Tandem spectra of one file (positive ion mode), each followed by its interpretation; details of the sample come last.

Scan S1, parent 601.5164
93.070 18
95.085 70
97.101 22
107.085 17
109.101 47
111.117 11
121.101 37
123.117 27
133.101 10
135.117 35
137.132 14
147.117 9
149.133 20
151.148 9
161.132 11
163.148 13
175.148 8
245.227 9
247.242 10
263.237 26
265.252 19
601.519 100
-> Likely formula C39H70O5 ([M+H-H2O]+, ion C39H69O4+). Estimated probability 0.85. It comes off at 1665 s.
Peak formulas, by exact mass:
m/z 93.070 C7H9+
m/z 95.085 C7H11+
m/z 97.101 C7H13+
m/z 107.085 C8H11+
m/z 109.101 C8H13+
m/z 111.117 C8H15+
m/z 121.101 C9H13+
m/z 123.117 C9H15+
m/z 133.101 C10H13+
m/z 135.117 C10H15+
m/z 137.132 C10H17+
m/z 147.117 C11H15+
m/z 149.133 C11H17+
m/z 151.148 C11H19+
m/z 161.132 C12H17+
m/z 163.148 C12H19+
m/z 175.148 C13H19+
m/z 245.227 C18H29+
m/z 247.242 C18H31+
m/z 263.237 C18H31O+
m/z 265.252 C18H33O+
m/z 601.519 C39H69O4+ (precursor)

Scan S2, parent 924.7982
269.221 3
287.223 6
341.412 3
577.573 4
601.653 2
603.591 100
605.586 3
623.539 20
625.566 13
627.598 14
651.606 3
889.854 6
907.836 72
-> Ion formula C59H106NO6+; adduct and structure open. This scan alone may not settle the call. It comes off at 1663 s.

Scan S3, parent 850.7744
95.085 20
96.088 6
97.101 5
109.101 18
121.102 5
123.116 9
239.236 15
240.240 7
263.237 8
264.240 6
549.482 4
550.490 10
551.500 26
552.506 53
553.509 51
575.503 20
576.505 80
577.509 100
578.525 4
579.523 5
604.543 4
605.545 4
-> Ion formula C53H102NO6+; adduct and structure open. What was isolated is the M+2 isotope of that ion. It comes off at 1668 s.

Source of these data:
Organism or sample type: Homo sapiens
Mass spectrometer: LTQ Velos ETD
Method: LC-MS/MS lipidomics positive mode
Material: blood plasma
Clinical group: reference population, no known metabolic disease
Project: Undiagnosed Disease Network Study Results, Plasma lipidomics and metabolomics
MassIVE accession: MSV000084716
